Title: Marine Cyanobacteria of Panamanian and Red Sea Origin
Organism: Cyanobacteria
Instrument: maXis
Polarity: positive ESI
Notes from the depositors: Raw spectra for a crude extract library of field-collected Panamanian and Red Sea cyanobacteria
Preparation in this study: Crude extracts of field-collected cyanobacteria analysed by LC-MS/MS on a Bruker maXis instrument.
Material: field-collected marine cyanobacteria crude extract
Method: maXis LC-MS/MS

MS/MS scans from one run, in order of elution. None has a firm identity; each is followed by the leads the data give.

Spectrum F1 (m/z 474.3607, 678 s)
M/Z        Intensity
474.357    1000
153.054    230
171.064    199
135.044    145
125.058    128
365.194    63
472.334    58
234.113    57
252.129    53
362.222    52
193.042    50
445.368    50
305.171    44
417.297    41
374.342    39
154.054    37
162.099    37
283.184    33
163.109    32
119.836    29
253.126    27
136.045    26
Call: Ion formula probably C29H48NO4+. A better scan would help confirm this. (p = 0.83).
Peak formulas, by exact mass: 125.058: C7H9O2+ | 135.044: C8H7O2+ | 153.054: C8H9O3+ | 171.064: C8H11O4+ | 234.113: C13H16NO3+ | 305.171: C18H25O4+ loss of C11H23N | 374.342: C25H44NO+ loss of C4H4O3 | 417.297: C26H41O4+ loss of C3H7N | 474.357: precursor

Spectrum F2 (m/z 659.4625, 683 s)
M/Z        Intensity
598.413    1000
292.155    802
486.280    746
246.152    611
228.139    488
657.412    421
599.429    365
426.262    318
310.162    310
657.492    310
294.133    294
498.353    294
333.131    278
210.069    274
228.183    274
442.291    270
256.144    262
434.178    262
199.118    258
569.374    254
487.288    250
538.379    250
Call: C36H64N2NaO7+; most likely C36H64N2O7 as [M+Na]+. No structure assigned. A better scan would help confirm this. (p = 0.76).
Peak formulas, by exact mass: 228.139: C15H18NO+ | 426.262: C24H37NNaO4+ | 442.291: C25H41NNaO4+ | 486.280: C26H41NNaO6+ loss of C10H23NO | 498.353: C29H49NNaO4+ loss of C7H15NO3 | 538.379: C30H52NO7+ loss of C6H12NNa | 598.413: C34H57NNaO6+ loss of C2H7NO | 599.429: C35H60NaO6+ loss of CH4N2O

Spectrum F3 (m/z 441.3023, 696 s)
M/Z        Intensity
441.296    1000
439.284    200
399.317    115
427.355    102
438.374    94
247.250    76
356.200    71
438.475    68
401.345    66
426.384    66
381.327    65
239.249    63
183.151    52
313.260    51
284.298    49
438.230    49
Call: Ion formula probably C26H42NaO4+. Another ion of the same compound would help confirm this.

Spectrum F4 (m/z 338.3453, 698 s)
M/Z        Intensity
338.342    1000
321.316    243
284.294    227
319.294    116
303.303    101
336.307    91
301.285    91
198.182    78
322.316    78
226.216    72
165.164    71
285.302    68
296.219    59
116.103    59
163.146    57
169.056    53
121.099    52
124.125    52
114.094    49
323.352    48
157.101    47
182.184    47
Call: Ion formula probably C22H44NO+. A better scan would help confirm this.

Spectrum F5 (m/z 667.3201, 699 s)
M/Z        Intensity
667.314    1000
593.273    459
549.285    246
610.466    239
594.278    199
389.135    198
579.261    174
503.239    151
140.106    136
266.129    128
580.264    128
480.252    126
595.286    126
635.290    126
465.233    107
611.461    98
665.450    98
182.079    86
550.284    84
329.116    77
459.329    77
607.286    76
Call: Ion formula probably C38H43N4O7+. A better scan would help confirm this. (p = 0.73).
Ranked candidates for C38H42N4O7 [M+H]+: COC(=O)CCC1=C(C)c2cc3[nH]c(cc4nc(cc5[nH]c(cc1n2)c(C)c5CCC(=O)OC)C(CCC(=O)OC)=C4C)c(C)c3C(C)=O: 0.14 | C=Cc1c2[nH]c(c1C)C=C1N=C(C(=C(O)C(=O)OC)C3=NC(=CC4=NC(=C2)C(C)=C4CC)C(C)=C3C(=O)OC)C(CCC(=O)OCC)C1C: 0.03 | other: 0.83
Peak formulas, by exact mass: 140.106: C8H14NO+ | 266.129: C16H16N3O+ | 550.284: C32H40NO7+ loss of C6H3N3 | 579.261: C34H35N4O5+ loss of C4H8O2 | 593.273: C35H37N4O5+ loss of C3H6O2 | 607.286: C36H39N4O5+ loss of C2H4O2 | 635.290: C37H39N4O6+ loss of CH4O | 667.314: precursor

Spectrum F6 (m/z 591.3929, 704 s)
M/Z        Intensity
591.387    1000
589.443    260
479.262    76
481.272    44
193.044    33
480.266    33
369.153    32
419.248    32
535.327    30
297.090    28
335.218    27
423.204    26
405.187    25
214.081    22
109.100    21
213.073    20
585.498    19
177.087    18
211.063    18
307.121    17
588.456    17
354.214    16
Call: Ion formula probably C32H56NaO8+. A better scan would help confirm this.

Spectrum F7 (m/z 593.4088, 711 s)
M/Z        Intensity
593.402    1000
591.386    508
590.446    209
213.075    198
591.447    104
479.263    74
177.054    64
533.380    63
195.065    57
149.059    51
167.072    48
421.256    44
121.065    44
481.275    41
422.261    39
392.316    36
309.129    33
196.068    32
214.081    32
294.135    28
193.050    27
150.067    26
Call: Ion formula probably C32H58NaO8+.

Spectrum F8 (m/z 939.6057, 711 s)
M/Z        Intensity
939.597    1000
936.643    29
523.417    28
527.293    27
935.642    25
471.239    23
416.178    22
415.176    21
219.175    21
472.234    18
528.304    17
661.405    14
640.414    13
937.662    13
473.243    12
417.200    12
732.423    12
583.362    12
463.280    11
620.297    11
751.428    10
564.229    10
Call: C56H84NaO10+; most likely C56H84O10 as [M+Na]+. No structure assigned. A better scan would help confirm this. (p = 0.71).
Ranked candidates for C56H84O10 [M+Na]+: CC(C)(C)c1cc(CCC(=O)OCC(CO)(COC(=O)CCc2cc(C(C)(C)C)c(O)c(C(C)(C)C)c2)COC(=O)CCc2cc(C(C)(C)C)c(O)c(C(C)(C)C)c2)cc(C(C)(C)C)c1O: 0.27 | COCC(COC(=O)CCc1cc(C(C)C)c(O)c(C(C)(C)C)c1)(COC(=O)CCc1cc(C(C)(C)C)c(O)c(C(C)(C)C)c1)COC(=O)CCc1cc(C(C)(C)C)c(O)c(C(C)(C)C)c1: 0.05 | other: 0.68
Peak formulas, by exact mass: 417.200: C25H30NaO4+ | 527.293: C29H44NaO7+ | 939.597: precursor

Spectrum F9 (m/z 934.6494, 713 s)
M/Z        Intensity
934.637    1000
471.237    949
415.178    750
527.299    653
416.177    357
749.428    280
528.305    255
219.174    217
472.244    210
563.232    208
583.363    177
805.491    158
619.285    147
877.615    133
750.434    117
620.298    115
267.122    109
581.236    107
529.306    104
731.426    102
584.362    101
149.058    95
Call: Ion formula probably C56H88NO10+. Another ion of the same compound would help confirm this. (p = 0.79).
Peak formulas, by exact mass: 149.058: C9H9O2+ | 219.174: C15H23O+ | 267.122: C14H19O5+ | 472.244: C30H34NO4+ | 527.299: C31H43O7+ | 581.236: C32H37O10+ | 583.363: C35H51O7+ | 584.362: C34H50NO7+ | 749.428: C44H61O10+ loss of C12H27N | 805.491: C48H69O10+ loss of C8H19N | 877.615: C54H85O9+ loss of C2H3NO | 934.637: precursor

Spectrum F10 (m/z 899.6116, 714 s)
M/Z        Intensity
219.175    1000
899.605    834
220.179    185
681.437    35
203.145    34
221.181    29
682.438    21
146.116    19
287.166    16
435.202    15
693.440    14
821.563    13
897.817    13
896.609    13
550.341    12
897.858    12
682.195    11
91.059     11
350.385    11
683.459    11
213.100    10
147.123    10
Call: Ion formula probably C56H83O9+. (p = 0.67).
Ranked candidates for C56H84O10 [M+H-H2O]+: CC(C)(C)c1cc(CCC(=O)OCC(CO)(COC(=O)CCc2cc(C(C)(C)C)c(O)c(C(C)(C)C)c2)COC(=O)CCc2cc(C(C)(C)C)c(O)c(C(C)(C)C)c2)cc(C(C)(C)C)c1O: 0.32 | other: 0.68
Peak formulas, by exact mass: 219.175: C15H23O+ | 899.605: precursor

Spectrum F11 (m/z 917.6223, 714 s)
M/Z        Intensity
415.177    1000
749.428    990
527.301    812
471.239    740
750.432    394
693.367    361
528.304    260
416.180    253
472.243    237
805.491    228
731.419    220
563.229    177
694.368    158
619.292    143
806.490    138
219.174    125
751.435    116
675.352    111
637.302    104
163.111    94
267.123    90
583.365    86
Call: Tentatively CC(C)(C)c1cc(CCC(=O)OCC(CO)(COC(=O)CCc2cc(C(C)(C)C)c(O)c(C(C)(C)C)c2)COC(=O)CCc2cc(C(C)(C)C)c(O)c(C(C)(C)C)c2)cc(C(C)(C)C)c1O (C56H84O10, [M+H]+). (p = 0.66).
Ranked candidates for C56H84O10 [M+H]+: CC(C)(C)c1cc(CCC(=O)OCC(CO)(COC(=O)CCc2cc(C(C)(C)C)c(O)c(C(C)(C)C)c2)COC(=O)CCc2cc(C(C)(C)C)c(O)c(C(C)(C)C)c2)cc(C(C)(C)C)c1O: 0.66 | other: 0.34
Peak formulas, by exact mass: 163.111: C11H15O+ | 219.174: C15H23O+ | 267.123: C14H19O5+ | 415.177: C23H27O7+ | 471.239: C27H35O7+ | 527.301: C31H43O7+ | 563.229: C32H35O9+ | 583.365: C35H51O7+ | 619.292: C36H43O9+ | 637.302: C36H45O10+ | 675.352: C40H51O9+ | 693.367: C40H53O10+ | 731.419: C44H59O9+ loss of C12H26O | 749.428: C44H61O10+ loss of C12H24 | 805.491: C48H69O10+ loss of C8H16

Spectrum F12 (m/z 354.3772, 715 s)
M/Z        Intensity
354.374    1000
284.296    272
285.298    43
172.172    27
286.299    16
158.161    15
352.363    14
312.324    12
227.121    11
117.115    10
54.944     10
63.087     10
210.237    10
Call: [M+H]+ of C23H47NO; a weak lead is amylamine-C18:0, CCCCCCCCCCCCCCCCCC(=O)NCCCCC or something close to it. A better scan would help confirm this. (p = 0.69).
Ranked candidates for C23H47NO [M+H]+: amylamine-C18:0, CCCCCCCCCCCCCCCCCC(=O)NCCCCC: 0.33 | N-(3-methylbutyl)octadecanamide, CCCCCCCCCCCCCCCCCC(=O)NCCC(C)C: 0.15 | other: 0.52
Peak formulas, by exact mass: 284.296: C18H38NO+ loss of C5H10 | 312.324: C20H42NO+ loss of C3H6 | 354.374: precursor

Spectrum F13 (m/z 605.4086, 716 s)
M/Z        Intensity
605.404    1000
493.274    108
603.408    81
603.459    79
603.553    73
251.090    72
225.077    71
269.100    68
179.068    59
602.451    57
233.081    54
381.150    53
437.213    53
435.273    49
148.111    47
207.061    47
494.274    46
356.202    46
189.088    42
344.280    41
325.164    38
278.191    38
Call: Ion formula probably C33H58NaO8+. A better scan would help confirm this. (p = 0.60).
Peak formulas, by exact mass: 189.088: C10H14NaO2+ | 207.061: C9H12NaO4+ | 225.077: C11H13O5+ | 233.081: C13H13O4+ | 381.150: C17H26NaO8+ | 437.213: C21H34NaO8+ loss of C12H24 | 493.274: C25H42NaO8+ loss of C8H16 | 605.404: precursor

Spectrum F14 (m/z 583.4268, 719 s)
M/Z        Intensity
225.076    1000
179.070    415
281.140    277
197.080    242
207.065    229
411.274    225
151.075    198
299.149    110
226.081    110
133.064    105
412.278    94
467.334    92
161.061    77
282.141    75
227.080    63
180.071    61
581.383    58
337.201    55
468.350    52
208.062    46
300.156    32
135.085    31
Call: Ion formula probably C33H59O8+. Another ion of the same compound would help confirm this. (p = 0.62).
Peak formulas, by exact mass: 133.064: C9H9O+ | 151.075: C9H11O2+ | 161.061: C10H9O2+ | 179.070: C10H11O3+ | 197.080: C10H13O4+ | 207.065: C11H11O4+ | 225.076: C11H13O5+ | 281.140: C15H21O5+ | 299.149: C15H23O6+ | 337.201: C19H29O5+ | 411.274: C23H39O6+ loss of C10H20O2 | 467.334: C27H47O6+ loss of C6H12O2

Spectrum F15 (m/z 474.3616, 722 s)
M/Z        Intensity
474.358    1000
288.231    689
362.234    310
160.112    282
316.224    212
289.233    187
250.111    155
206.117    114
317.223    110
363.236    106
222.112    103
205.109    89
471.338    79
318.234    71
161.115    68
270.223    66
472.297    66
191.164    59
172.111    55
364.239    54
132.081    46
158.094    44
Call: Ion formula probably C29H48NO4+. (p = 0.81).
Peak formulas, by exact mass: 132.081: C9H10N+ | 160.112: C11H14N+ | 172.111: C12H14N+ | 191.164: C10H23O3+ | 206.117: C12H16NO2+ | 222.112: C12H16NO3+ | 270.223: C19H28N+ | 288.231: C19H30NO+ loss of C10H18O3 | 316.224: C20H30NO2+ loss of C9H18O2 | 362.234: C21H32NO4+ loss of C8H16 | 474.358: precursor

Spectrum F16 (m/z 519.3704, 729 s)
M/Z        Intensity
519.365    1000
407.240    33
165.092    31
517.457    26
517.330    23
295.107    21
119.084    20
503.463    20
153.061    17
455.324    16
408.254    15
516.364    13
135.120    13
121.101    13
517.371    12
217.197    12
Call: Ion formula probably C29H52NaO6+. A better scan would help confirm this.

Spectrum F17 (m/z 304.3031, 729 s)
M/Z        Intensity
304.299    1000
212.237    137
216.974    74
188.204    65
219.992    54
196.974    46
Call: Ion formula C21H38N+; adduct and structure open. A better scan would help confirm this.

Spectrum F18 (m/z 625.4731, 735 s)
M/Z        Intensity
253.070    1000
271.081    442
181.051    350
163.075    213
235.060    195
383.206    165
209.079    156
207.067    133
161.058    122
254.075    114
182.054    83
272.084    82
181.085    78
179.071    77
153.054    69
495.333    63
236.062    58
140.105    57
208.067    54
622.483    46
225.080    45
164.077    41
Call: Ion formula probably C36H65O8+. (p = 0.59).
Peak formulas, by exact mass: 153.054: C8H9O3+ | 161.058: C10H9O2+ | 163.075: C10H11O2+ | 179.071: C10H11O3+ | 181.051: C9H9O4+ | 181.085: C10H13O3+ | 207.067: C11H11O4+ | 209.079: C11H13O4+ | 235.060: C12H11O5+ | 253.070: C12H13O6+ | 271.081: C12H15O7+ | 383.206: C20H31O7+ | 495.333: C28H47O7+ loss of C8H18O

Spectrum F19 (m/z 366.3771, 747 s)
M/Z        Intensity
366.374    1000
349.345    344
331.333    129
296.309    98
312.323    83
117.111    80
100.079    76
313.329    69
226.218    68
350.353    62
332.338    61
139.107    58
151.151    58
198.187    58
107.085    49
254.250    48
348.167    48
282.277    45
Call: C24H48NO+; most likely C24H47NO as [M+H]+. No structure assigned. A better scan would help confirm this. (p = 0.74).
Peak formulas, by exact mass: 107.085: C8H11+ | 198.187: C12H24NO+ loss of C12H24 | 226.218: C14H28NO+ loss of C10H20 | 254.250: C16H32NO+ loss of C8H16 | 282.277: C18H36NO+ loss of C6H12 | 312.323: C20H42NO+ loss of C4H6 | 331.333: C24H43+ loss of H2O + NH3 | 349.345: C24H45O+ loss of NH3 | 366.374: precursor

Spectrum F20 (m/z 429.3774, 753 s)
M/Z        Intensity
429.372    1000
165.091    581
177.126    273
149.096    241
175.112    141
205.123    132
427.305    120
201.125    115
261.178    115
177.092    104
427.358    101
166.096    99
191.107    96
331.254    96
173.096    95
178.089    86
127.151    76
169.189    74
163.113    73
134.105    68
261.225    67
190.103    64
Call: Ion formula C29H49O2+; adduct and structure open. A better scan would help confirm this. (p = 0.95).
Ranked candidates for C29H48O2 [M+H]+: Cc1c(C)c2c(c(C)c1O)CCC(C)(C=CCC(C)CCCC(C)CCCC(C)C)O2: 0.27 | C=C(C)C(CCC(C)CCCC(C)C)CCC1(C)CCc2c(C)c(O)c(C)c(C)c2O1: 0.04 | CC(=CCC1=C(C)C(=O)C(C)=C(C)C1=O)CCCC(C)CCCC(C)CCCC(C)C: 0.04 | other: 0.65
Peak formulas, by exact mass: 149.096: C10H13O+ | 163.113: C11H15O+ | 165.091: C10H13O2+ | 173.096: C12H13O+ | 175.112: C12H15O+ | 177.092: C11H13O2+ | 177.126: C12H17O+ | 191.107: C12H15O2+ | 201.125: C14H17O+ | 205.123: C13H17O2+ | 429.372: precursor

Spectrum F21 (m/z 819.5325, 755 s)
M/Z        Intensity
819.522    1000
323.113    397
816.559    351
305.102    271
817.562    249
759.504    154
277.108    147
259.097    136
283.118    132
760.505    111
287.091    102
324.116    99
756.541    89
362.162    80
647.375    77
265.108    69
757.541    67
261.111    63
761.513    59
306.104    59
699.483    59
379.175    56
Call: C44H76NaO12+; most likely C44H76O12 as [M+Na]+. No structure assigned. (p = 0.78).
Peak formulas, by exact mass: 265.108: C14H17O5+ | 277.108: C15H17O5+ | 647.375: C34H56NaO10+ loss of C10H20O2 | 819.522: precursor

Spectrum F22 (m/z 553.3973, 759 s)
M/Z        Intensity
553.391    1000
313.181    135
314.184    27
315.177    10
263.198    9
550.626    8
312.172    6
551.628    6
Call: C30H58NaO5S+; most likely C30H58O5S as [M+Na]+. No structure assigned. (p = 0.71).
Ranked candidates for C30H58O5S [M+Na]+: Didodecyl 3,3'-sulphinylbispropionate, CCCCCCCCCCCCOC(=O)CC[S+]([O-])CCC(=O)OCCCCCCCCCCCC: 0.37 | other: 0.63
